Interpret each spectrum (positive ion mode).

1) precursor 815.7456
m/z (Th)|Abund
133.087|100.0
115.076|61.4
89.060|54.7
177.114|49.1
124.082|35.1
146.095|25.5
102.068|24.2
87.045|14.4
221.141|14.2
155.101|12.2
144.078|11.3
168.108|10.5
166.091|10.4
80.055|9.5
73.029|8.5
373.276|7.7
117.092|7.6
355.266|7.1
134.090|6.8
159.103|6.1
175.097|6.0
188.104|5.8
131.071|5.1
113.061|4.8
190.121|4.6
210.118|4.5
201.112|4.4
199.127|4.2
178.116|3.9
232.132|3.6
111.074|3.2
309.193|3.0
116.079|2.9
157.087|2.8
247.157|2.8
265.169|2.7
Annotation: Small ions: 89.060 C4H9O2+, 87.045 C4H7O2+, 73.029 C3H5O2+. Formula: undetermined. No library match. Elutes at 5.2 min.

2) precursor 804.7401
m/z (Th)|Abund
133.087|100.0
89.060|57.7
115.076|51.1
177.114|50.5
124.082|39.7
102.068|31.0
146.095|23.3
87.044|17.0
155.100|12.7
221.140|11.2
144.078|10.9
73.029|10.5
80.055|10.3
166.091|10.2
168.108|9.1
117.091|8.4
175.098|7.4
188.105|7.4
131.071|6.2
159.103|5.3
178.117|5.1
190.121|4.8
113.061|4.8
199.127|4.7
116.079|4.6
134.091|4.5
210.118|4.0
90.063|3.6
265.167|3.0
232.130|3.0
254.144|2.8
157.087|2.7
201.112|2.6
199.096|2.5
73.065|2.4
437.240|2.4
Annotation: Small ions: 89.060 C4H9O2+, 87.044 C4H7O2+, 73.029 C3H5O2+. Formula: undetermined. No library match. Elutes at 5.2 min.

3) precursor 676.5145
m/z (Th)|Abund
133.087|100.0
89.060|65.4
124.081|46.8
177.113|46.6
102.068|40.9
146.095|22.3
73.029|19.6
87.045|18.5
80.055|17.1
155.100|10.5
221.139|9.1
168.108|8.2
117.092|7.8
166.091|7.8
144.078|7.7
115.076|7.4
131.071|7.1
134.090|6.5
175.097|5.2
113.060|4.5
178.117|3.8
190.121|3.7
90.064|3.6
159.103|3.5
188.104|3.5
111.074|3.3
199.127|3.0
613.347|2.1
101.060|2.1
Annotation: Small ions: 89.060 C4H9O2+, 87.045 C4H7O2+, 73.029 C3H5O2+. Formula: undetermined. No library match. Elutes at 5.2 min.

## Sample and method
Source: Homo sapiens
Acquired on: maXis
Material: feces (swab extract)
Extract: 90% ethanol, resuspended in 50% methanol
Method: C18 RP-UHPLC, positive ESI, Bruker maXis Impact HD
Study: feeding study
